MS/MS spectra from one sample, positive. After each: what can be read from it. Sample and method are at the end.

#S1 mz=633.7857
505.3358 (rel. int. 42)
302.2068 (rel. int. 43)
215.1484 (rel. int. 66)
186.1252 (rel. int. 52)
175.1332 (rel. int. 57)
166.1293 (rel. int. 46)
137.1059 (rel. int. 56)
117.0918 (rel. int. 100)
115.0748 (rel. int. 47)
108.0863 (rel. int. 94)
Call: No formula scored well. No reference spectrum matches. Observed at 9.3 min.

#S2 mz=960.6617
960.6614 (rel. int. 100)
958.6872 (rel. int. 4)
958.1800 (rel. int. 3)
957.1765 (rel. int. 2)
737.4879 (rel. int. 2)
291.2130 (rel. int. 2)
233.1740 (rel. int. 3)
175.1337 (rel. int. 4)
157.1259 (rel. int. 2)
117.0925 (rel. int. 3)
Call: No formula scored well. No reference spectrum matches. Observed at 9.3 min.

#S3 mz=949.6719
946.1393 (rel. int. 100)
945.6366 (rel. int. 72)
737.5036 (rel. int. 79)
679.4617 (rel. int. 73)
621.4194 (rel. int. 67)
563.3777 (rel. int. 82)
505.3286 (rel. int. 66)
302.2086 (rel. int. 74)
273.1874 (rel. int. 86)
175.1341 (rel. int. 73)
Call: No formula scored well. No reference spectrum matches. Observed at 9.4 min.

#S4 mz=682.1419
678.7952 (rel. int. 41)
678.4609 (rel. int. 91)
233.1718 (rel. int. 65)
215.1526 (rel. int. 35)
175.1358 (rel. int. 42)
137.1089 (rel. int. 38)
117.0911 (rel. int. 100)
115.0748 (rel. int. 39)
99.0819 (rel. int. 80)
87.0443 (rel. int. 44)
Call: Fragments with one fitting formula: 117.0911 C6H13O2+, 87.0443 C4H7O2+. No formula scored well. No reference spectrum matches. Observed at 9.4 min.

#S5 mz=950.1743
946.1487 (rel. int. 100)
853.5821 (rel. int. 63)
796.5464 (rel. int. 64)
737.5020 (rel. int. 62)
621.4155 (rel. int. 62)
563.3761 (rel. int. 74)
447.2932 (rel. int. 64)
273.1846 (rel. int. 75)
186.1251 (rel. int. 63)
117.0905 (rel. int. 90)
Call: No formula scored well. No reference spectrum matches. Observed at 9.4 min.

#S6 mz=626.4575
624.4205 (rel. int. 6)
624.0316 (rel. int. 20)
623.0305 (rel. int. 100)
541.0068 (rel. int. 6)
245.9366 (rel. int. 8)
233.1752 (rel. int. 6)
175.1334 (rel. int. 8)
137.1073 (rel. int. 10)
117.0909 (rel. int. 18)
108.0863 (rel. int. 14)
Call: Fragments with one fitting formula: 137.1073 C8H13N2+, 117.0909 C6H13O2+. No formula scored well. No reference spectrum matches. Observed at 9.4 min.

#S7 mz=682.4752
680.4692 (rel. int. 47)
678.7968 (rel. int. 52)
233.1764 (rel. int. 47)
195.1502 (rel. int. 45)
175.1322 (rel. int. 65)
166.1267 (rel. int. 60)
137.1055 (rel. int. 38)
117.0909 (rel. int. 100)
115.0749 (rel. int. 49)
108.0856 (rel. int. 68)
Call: Fragments with one fitting formula: 117.0909 C6H13O2+. No formula scored well. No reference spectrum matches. Observed at 9.4 min.

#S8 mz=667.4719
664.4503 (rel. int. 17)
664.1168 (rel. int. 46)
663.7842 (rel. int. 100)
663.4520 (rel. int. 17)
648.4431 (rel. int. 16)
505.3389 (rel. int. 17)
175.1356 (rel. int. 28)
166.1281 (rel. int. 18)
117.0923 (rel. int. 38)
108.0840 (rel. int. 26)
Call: No formula scored well. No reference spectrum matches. Observed at 9.4 min.

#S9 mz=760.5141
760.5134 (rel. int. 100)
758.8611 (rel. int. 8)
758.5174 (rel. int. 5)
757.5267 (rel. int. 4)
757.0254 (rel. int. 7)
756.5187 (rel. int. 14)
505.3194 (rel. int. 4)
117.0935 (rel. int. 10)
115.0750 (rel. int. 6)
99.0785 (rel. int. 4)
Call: Fragments with one fitting formula: 115.0750 C6H11O2+. No formula scored well. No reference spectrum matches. Observed at 9.4 min.

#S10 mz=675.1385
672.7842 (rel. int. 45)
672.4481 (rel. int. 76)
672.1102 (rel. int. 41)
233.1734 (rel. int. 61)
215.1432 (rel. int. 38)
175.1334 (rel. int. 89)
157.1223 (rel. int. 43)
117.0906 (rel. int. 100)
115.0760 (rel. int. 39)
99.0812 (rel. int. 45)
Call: Fragments with one fitting formula: 157.1223 C9H17O2+, 117.0906 C6H13O2+. No formula scored well. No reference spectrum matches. Observed at 9.4 min.

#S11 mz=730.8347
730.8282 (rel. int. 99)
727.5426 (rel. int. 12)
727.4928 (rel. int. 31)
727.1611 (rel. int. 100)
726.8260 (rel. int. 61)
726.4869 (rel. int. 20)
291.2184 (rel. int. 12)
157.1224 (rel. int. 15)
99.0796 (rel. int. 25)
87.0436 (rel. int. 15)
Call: Fragments with one fitting formula: 157.1224 C9H17O2+, 87.0436 C4H7O2+. No formula scored well. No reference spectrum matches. Observed at 9.4 min.

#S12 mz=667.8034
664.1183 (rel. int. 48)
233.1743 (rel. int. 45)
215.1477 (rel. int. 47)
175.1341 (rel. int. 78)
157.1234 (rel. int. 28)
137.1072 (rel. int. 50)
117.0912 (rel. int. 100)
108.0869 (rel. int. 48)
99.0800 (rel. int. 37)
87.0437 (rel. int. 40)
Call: Fragments with one fitting formula: 137.1072 C8H13N2+, 117.0912 C6H13O2+, 87.0437 C4H7O2+. No formula scored well. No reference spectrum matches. Observed at 9.4 min.

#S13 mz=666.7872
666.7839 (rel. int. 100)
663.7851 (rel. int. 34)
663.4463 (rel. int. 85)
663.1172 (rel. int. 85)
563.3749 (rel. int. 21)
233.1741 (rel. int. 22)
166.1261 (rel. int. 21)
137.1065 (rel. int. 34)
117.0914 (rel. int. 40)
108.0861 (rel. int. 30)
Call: Fragments with one fitting formula: 137.1065 C8H13N2+, 117.0914 C6H13O2+. No formula scored well. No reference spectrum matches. Observed at 9.5 min.

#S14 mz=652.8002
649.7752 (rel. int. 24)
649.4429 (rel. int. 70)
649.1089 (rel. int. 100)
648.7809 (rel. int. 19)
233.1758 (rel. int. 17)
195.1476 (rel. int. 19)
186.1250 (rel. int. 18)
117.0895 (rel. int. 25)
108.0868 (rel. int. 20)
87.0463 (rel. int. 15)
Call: No formula scored well. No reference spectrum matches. Observed at 9.5 min.

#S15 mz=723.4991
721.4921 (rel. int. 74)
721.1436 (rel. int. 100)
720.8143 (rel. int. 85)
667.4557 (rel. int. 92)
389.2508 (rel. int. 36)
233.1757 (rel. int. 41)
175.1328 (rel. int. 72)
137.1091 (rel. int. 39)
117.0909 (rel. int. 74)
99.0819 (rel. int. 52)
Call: Fragments with one fitting formula: 117.0909 C6H13O2+. No formula scored well. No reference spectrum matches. Observed at 9.5 min.

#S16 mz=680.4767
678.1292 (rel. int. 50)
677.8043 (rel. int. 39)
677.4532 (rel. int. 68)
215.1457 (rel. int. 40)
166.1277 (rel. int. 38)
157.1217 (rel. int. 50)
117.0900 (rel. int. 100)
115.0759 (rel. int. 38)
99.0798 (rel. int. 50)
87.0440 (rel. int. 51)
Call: Fragments with one fitting formula: 115.0759 C6H11O2+, 87.0440 C4H7O2+. No formula scored well. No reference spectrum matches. Observed at 9.5 min.

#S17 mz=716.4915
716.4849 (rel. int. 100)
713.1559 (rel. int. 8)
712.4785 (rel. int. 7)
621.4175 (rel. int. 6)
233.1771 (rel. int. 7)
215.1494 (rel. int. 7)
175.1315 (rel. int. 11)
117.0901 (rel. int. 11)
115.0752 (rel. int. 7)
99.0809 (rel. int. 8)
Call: Fragments with one fitting formula: 115.0752 C6H11O2+, 99.0809 C6H11O+. No formula scored well. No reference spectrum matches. Observed at 9.5 min.

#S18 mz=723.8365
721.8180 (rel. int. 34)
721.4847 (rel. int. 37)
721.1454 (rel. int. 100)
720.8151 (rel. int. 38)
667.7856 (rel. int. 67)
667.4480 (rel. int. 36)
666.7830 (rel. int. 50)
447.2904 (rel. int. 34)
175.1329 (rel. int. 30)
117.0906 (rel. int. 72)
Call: No formula scored well. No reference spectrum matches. Observed at 9.5 min.

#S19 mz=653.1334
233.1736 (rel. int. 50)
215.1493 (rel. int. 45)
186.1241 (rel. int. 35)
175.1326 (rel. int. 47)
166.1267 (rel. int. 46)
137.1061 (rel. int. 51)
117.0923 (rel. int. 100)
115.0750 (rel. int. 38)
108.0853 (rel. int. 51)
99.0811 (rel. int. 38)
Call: Fragments with one fitting formula: 115.0750 C6H11O2+. No formula scored well. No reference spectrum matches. Observed at 9.5 min.

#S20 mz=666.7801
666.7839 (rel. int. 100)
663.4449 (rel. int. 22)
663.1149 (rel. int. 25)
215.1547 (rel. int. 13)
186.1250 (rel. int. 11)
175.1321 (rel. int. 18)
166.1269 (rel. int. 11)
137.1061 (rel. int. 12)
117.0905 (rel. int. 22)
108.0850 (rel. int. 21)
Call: No formula scored well. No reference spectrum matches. Observed at 9.5 min.

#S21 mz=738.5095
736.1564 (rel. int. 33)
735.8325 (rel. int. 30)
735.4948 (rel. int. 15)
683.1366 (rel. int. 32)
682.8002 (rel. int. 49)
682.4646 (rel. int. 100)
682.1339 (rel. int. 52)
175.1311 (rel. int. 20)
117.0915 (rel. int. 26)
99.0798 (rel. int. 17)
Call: Fragments with one fitting formula: 117.0915 C6H13O2+. No formula scored well. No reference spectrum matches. Observed at 9.5 min.

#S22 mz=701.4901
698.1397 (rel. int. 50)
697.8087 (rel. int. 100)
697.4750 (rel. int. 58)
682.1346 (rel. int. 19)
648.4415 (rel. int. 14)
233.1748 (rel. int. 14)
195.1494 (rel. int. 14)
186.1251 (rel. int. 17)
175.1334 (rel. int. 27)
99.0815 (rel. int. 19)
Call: No formula scored well. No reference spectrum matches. Observed at 9.5 min.

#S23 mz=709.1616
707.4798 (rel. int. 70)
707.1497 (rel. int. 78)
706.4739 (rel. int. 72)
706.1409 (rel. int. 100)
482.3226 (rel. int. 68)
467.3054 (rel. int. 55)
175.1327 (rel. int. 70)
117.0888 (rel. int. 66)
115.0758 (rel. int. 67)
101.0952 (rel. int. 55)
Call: Fragments with one fitting formula: 115.0758 C6H11O2+. No formula scored well. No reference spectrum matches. Observed at 9.6 min.

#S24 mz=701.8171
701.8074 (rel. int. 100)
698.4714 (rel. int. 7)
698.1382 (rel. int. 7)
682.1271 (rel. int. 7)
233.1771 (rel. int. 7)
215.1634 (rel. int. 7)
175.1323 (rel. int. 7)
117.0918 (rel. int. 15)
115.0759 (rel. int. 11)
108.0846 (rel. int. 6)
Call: No formula scored well. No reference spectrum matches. Observed at 9.6 min.

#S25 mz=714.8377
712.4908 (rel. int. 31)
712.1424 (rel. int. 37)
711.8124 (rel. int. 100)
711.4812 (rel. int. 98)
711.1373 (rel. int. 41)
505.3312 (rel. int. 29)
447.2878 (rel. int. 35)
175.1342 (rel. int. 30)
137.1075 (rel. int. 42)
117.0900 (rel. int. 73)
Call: Fragments with one fitting formula: 137.1075 C8H13N2+. No formula scored well. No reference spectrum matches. Observed at 9.6 min.

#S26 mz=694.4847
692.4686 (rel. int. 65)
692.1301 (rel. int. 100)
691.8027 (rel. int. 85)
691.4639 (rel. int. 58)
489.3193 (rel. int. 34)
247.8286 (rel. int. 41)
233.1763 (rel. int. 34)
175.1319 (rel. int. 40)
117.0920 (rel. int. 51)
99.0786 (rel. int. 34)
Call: No formula scored well. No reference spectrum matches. Observed at 9.6 min.

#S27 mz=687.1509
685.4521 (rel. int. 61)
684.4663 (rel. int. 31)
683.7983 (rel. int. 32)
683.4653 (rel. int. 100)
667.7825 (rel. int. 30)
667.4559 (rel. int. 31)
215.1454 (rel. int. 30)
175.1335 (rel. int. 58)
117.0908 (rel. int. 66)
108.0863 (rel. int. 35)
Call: Fragments with one fitting formula: 117.0908 C6H13O2+. No formula scored well. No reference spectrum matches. Observed at 9.6 min.

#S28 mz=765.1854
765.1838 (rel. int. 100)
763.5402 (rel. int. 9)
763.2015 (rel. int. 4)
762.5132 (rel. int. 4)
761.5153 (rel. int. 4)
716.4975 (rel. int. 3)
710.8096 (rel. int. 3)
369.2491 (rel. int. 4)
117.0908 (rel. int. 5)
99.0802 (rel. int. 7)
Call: Tentative composition C32H38NaO20+. Observed at 9.6 min.

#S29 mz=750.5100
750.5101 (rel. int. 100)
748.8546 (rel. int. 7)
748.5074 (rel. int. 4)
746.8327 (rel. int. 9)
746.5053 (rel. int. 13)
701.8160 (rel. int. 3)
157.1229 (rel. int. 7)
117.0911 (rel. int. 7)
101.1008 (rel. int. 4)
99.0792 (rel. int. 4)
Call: Fragments with one fitting formula: 117.0911 C6H13O2+. No formula scored well. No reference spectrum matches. Observed at 9.7 min.

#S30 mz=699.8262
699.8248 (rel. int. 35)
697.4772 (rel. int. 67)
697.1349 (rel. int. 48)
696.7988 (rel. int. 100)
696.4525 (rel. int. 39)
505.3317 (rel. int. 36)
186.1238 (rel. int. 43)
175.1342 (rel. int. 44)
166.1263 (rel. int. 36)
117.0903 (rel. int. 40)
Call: No formula scored well. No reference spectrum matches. Observed at 9.7 min.
